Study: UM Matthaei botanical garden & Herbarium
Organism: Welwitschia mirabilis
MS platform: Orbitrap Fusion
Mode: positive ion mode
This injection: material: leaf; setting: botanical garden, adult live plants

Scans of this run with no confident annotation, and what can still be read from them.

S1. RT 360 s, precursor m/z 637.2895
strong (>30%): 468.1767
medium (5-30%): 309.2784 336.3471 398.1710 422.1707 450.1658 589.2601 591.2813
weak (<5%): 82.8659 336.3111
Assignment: Ranked ion formulas (unconfirmed): C33H41N4O9+, score 0.13. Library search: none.

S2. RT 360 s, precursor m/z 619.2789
strong (>30%): 122.0967 [C8H12N+]
medium (5-30%): 86.9327 114.0268 125.9155 150.0917 [C9H12NO+] 181.0973 [C9H13N2O2+] 191.0817 [C10H11N2O2+] 204.1034 211.0674 [C4H11N4O6+] 261.0863 [C13H13N2O4+] 303.1316 305.1132 [C15H17N2O5+] 307.1297 [C15H19N2O5+] 323.4009 398.1725 [C21H24N3O5+] 428.2202 438.1980 [C31H24N3+] 456.2147 464.1818 [C25H26N3O6+] 470.1936 [C24H28N3O7+] 582.7014 601.2656 [C33H37N4O7+ (H2O lost)]
Assignment: Likely formula C33H38N4O8 ([M+H]+, ion C33H39N4O8+). Confidence 0.74.

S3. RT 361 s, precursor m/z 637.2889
strong (>30%): 468.1767 [C24H26N3O7+]
medium (5-30%): 309.2802 336.3041 336.3412 398.1718 [C21H24N3O5+] 422.1702 [C23H24N3O5+] 450.1657 [C24H24N3O6+]
weak (<5%): 291.2695 380.1620 [C21H22N3O4+]
Assignment: Best ion formula, uncertain: C33H41N4O9+. Another ion of the same compound would help confirm this. Confidence 0.61.

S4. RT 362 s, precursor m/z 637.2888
strong (>30%): 468.1766 [C24H26N3O7+]
medium (5-30%): 309.2789 336.3385 336.3745 398.1700 [C21H24N3O5+] 422.1706 [C23H24N3O5+] 450.1673 [C24H24N3O6+]
Assignment: Best ion formula, uncertain: C33H41N4O9+. Another ion of the same compound would help confirm this. Confidence 0.57.

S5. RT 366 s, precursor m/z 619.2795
strong (>30%): 122.0967 [C8H12N+]
medium (5-30%): 150.0918 [C9H12NO+] 164.0715 [C9H10NO2+] 181.0976 [C9H13N2O2+] 191.0820 [C10H11N2O2+] 261.0855 [C10H15NO7+•] 289.1152 [C10H17N4O6+] 303.1336 [C16H19N2O4+] 305.1112 307.1295 [C15H19N2O5+] 336.3690 336.4048 398.1697 [C21H24N3O5+] 428.2170 [C23H30N3O5+] 438.2026 [C24H28N3O5+] 456.2118 [C24H30N3O6+] 464.1799 [C25H26N3O6+] 470.1916 [C24H28N3O7+] 589.2656 [C32H37N4O7+ (CH2O lost)] 619.2763 [C33H39N4O8+ precursor]
weak (<5%): 142.0066 259.2421 [C19H31+]
Assignment: Likely formula C33H38N4O8 ([M+H]+, ion C33H39N4O8+). Confidence 0.74.

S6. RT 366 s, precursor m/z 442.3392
strong (>30%): 59.0500 [C3H7O+] 117.0913 [C6H13O2+]
medium (5-30%): 57.0343 [C3H5O+] 175.1328 [C9H19O3+] 233.1749 [C12H25O4+] 336.4100 425.3110 [C21H45O8+ (NH3 lost)]
Assignment: Likely PPG (7), CC(O)COC(C)COC(C)COC(C)COC(C)COC(C)COC(C)CO (C21H44O8, [M+NH4]+). Class: Organooxygen compounds. Confidence 0.86.
Structure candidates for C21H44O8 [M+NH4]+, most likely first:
  PPG (7), CC(O)COC(C)COC(C)COC(C)COC(C)COC(C)COC(C)CO (86%)
  CC(O)COCC(C)OCC(C)OCC(C)OCC(C)OCC(C)OCC(C)O (3%)
  something else (11%)

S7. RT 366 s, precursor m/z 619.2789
strong (>30%): 122.0967 [C8H12N+]
medium (5-30%): 150.0918 [C9H12NO+] 164.0706 [C9H10NO2+] 181.0977 [C9H13N2O2+] 191.0820 [C10H11N2O2+] 261.0866 [C13H13N2O4+] 303.1330 [C16H19N2O4+] 305.1102 [C10H17N4O7+] 329.1039 336.3937 398.1714 [C21H24N3O5+] 438.2019 [C24H28N3O5+] 454.1982 [C24H28N3O6+] 456.2144 [C24H30N3O6+] 470.1924 [C24H28N3O7+] 601.2667 [C33H37N4O7+ (H2O lost)] 619.2792 [C33H39N4O8+ precursor]
weak (<5%): 287.0930 307.1274 333.1060 [C11H17N4O8+] 591.2811 [C32H39N4O7+ (CO lost)]
Assignment: Likely formula C33H38N4O8 ([M+H]+, ion C33H39N4O8+). Confidence 0.74.

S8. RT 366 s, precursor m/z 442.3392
strong (>30%): 59.0500 [C3H7O+] 117.0913 [C6H13O2+]
medium (5-30%): 57.0345 [C3H5O+] 175.1327 [C9H19O3+] 233.1759 [C12H25O4+] 425.3118 [C21H45O8+ (NH3 lost)]
weak (<5%): 336.3980
Assignment: Likely PPG (7), CC(O)COC(C)COC(C)COC(C)COC(C)COC(C)COC(C)CO (C21H44O8, [M+NH4]+). Class: Organooxygen compounds. Confidence 0.86.
Structure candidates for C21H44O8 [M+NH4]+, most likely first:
  PPG (7), CC(O)COC(C)COC(C)COC(C)COC(C)COC(C)COC(C)CO (86%)
  CC(O)COCC(C)OCC(C)OCC(C)OCC(C)OCC(C)OCC(C)O (3%)
  something else (11%)

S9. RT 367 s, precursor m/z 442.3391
strong (>30%): 59.0500 [C3H7O+] 117.0913 [C6H13O2+]
medium (5-30%): 57.0343 [C3H5O+] 175.1330 [C9H19O3+] 233.1750 [C12H25O4+] 425.3086
weak (<5%): 99.0809 [C6H11O+]
Assignment: Likely PPG (7), CC(O)COC(C)COC(C)COC(C)COC(C)COC(C)COC(C)CO (C21H44O8, [M+NH4]+). Class: Organooxygen compounds. Confidence 0.86.
Structure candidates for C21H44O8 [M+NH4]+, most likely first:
  PPG (7), CC(O)COC(C)COC(C)COC(C)COC(C)COC(C)COC(C)CO (86%)
  CC(O)COCC(C)OCC(C)OCC(C)OCC(C)OCC(C)OCC(C)O (3%)
  something else (11%)

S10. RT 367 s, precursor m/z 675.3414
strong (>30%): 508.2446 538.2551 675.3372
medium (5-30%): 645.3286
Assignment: Neutral losses: CH2O to 645.3286. Formula: undetermined. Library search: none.

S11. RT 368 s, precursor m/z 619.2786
strong (>30%): 122.0966 [C8H12N+]
medium (5-30%): 150.0916 [C9H12NO+] 164.0706 [C9H10NO2+] 181.0975 [C9H13N2O2+] 191.0817 [C10H11N2O2+] 261.0870 [C13H13N2O4+] 305.1123 [C15H17N2O5+] 307.1298 [C15H19N2O5+] 398.1706 [C21H24N3O5+] 428.2164 438.2041 454.1980 [C24H28N3O6+] 456.2121 [C24H30N3O6+] 464.1821 [C25H26N3O6+] 470.1912 [C24H28N3O7+] 482.1971 [C30H28NO5+] 591.2776
weak (<5%): 333.1075 [C16H17N2O6+] 601.2617
Assignment: Likely formula C33H38N4O8 ([M+H]+, ion C33H39N4O8+). Confidence 0.77.

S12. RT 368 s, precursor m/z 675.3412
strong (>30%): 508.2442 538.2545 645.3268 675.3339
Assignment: Ranked ion formulas (unconfirmed): C36H51O12+, score 0.10. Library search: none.

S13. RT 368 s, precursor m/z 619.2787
strong (>30%): 122.0967 [C8H12N+]
medium (5-30%): 150.0917 [C9H12NO+] 181.0974 [C9H13N2O2+] 191.0818 [C10H11N2O2+] 261.0866 [C13H13N2O4+] 271.0422 291.1549 [C12H23N2O6+] 303.1354 [C16H19N2O4+] 305.1135 [C15H17N2O5+] 307.1292 [C15H19N2O5+] 333.1081 [C16H17N2O6+] 395.3478 398.1716 [C21H24N3O5+] 456.2129 [C24H30N3O6+] 464.1803 [C25H26N3O6+] 470.1924 [C24H28N3O7+] 601.2713
weak (<5%): 68.9982 [C3HO2+] 125.9803 298.8854
Assignment: Likely formula C33H38N4O8 ([M+H]+, ion C33H39N4O8+). Confidence 0.74.

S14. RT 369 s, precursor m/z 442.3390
strong (>30%): 59.0499 [C3H7O+] 117.0913 [C6H13O2+]
medium (5-30%): 57.0344 [C3H5O+] 175.1329 [C9H19O3+] 233.1749 [C12H25O4+] 425.3095 [C21H45O8+ (NH3 lost)]
weak (<5%): 115.0753 [C6H11O2+]
Assignment: Likely PPG (7), CC(O)COC(C)COC(C)COC(C)COC(C)COC(C)COC(C)CO (C21H44O8, [M+NH4]+). Class: Organooxygen compounds. Confidence 0.86.
Structure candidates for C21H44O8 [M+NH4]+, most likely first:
  PPG (7), CC(O)COC(C)COC(C)COC(C)COC(C)COC(C)COC(C)CO (86%)
  CC(O)COCC(C)OCC(C)OCC(C)OCC(C)OCC(C)OCC(C)O (3%)
  something else (11%)

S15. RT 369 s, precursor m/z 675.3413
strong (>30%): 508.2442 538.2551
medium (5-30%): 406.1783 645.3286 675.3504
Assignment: Neutral losses: CH2O to 645.3286. Formula: undetermined. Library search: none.

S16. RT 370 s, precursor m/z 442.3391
strong (>30%): 59.0499 [C3H7O+] 117.0913 [C6H13O2+]
medium (5-30%): 57.0343 [C3H5O+] 175.1329 [C9H19O3+] 233.1747 [C12H25O4+] 425.3112 [C21H45O8+ (NH3 lost)]
Assignment: Likely PPG (7), CC(O)COC(C)COC(C)COC(C)COC(C)COC(C)COC(C)CO (C21H44O8, [M+NH4]+). Class: Organooxygen compounds. Confidence 0.86.
Structure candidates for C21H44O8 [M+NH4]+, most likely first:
  PPG (7), CC(O)COC(C)COC(C)COC(C)COC(C)COC(C)COC(C)CO (86%)
  CC(O)COCC(C)OCC(C)OCC(C)OCC(C)OCC(C)OCC(C)O (3%)
  something else (11%)

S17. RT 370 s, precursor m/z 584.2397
strong (>30%): 105.0187 [C3H5O4+] 203.1796 [C15H23+] 221.1900 [C15H25O+] 266.0868 [C9H16NO8+]
medium (5-30%): 81.0704 [C6H9+] 85.0289 [C4H5O2+] 95.0859 [C7H11+] 107.0859 [C8H11+] 109.0288 [C6H5O2+] 109.1015 [C8H13+] 119.0856 [C9H11+] 123.1174 [C9H15+] 127.0391 [C6H7O3+] 133.1011 [C10H13+] 145.0499 [C6H9O4+] 147.1170 [C11H15+] 231.0502 [C9H11O7+] 248.0765 [C9H14NO7+] 249.0611 [C9H13O8+] 284.0978 [C9H18NO9+] 336.3774
weak (<5%): 87.0085 [C3H3O3+]
Assignment: Best ion formula, uncertain: C24H42NO13S+. Confidence 0.82.

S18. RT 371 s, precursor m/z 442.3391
strong (>30%): 59.0499 [C3H7O+] 117.0913 [C6H13O2+]
medium (5-30%): 57.0343 [C3H5O+] 175.1329 [C9H19O3+] 233.1748 [C12H25O4+]
weak (<5%): 115.0759 [C6H11O2+] 425.3114 [C21H45O8+ (NH3 lost)]
Assignment: Likely PPG (7), CC(O)COC(C)COC(C)COC(C)COC(C)COC(C)COC(C)CO (C21H44O8, [M+NH4]+). Class: Organooxygen compounds. Confidence 0.86.
Structure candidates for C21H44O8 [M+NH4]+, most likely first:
  PPG (7), CC(O)COC(C)COC(C)COC(C)COC(C)COC(C)COC(C)CO (86%)
  CC(O)COCC(C)OCC(C)OCC(C)OCC(C)OCC(C)OCC(C)O (3%)
  something else (11%)

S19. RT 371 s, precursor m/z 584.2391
strong (>30%): 105.0186 [C3H5O4+] 203.1796 [C15H23+] 221.1900 [C15H25O+] 266.0870 [C9H16NO8+]
medium (5-30%): 81.0705 [C6H9+] 85.0290 [C4H5O2+] 95.0860 [C7H11+] 107.0859 [C8H11+] 109.0286 [C6H5O2+] 109.1016 [C8H13+] 119.0859 [C9H11+] 123.1171 [C9H15+] 127.0391 [C6H7O3+] 133.1013 [C10H13+] 145.0497 [C6H9O4+] 147.1167 [C11H15+] 231.0500 [C9H11O7+] 248.0765 [C9H14NO7+] 249.0604 [C9H13O8+] 284.0976 [C9H18NO9+]
weak (<5%): 87.0082 [C3H3O3+] 97.0289 [C5H5O2+]
Assignment: Best ion formula, uncertain: C24H42NO13S+. Confidence 0.82.

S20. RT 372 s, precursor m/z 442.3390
strong (>30%): 59.0500 [C3H7O+] 117.0913 [C6H13O2+]
medium (5-30%): 57.0343 [C3H5O+] 175.1331 [C9H19O3+] 233.1751 [C12H25O4+] 425.3103 [C21H45O8+ (NH3 lost)]
weak (<5%): 115.0754 [C6H11O2+]
Assignment: Likely PPG (7), CC(O)COC(C)COC(C)COC(C)COC(C)COC(C)COC(C)CO (C21H44O8, [M+NH4]+). Class: Organooxygen compounds. Confidence 0.86.
Structure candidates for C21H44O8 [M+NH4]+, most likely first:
  PPG (7), CC(O)COC(C)COC(C)COC(C)COC(C)COC(C)COC(C)CO (86%)
  CC(O)COCC(C)OCC(C)OCC(C)OCC(C)OCC(C)OCC(C)O (3%)
  something else (11%)

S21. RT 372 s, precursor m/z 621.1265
strong (>30%): 379.1150 541.1683 [C26H30NaO11+ (SO3 lost)]
medium (5-30%): 185.0421
Assignment: Best ion formula, uncertain: C26H30NaO14S+. Confidence 0.64.

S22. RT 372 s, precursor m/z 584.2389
strong (>30%): 105.0186 [C3H5O4+] 203.1796 [C15H23+] 221.1900 [C15H25O+] 266.0871 [C9H16NO8+]
medium (5-30%): 81.0705 [C6H9+] 85.0290 [C4H5O2+] 95.0860 [C7H11+] 107.0858 [C8H11+] 109.1014 [C8H13+] 119.0859 [C9H11+] 127.0392 [C6H7O3+] 133.1013 [C10H13+] 145.0496 [C6H9O4+] 147.1169 [C11H15+] 231.0500 [C9H11O7+] 248.0766 [C9H14NO7+] 249.0605 [C9H13O8+] 284.0973 [C9H18NO9+]
weak (<5%): 109.0286 [C6H5O2+] 123.1169 [C9H15+] 161.1322 [C12H17+]
Assignment: Best ion formula, uncertain: C24H42NO13S+. Confidence 0.82.
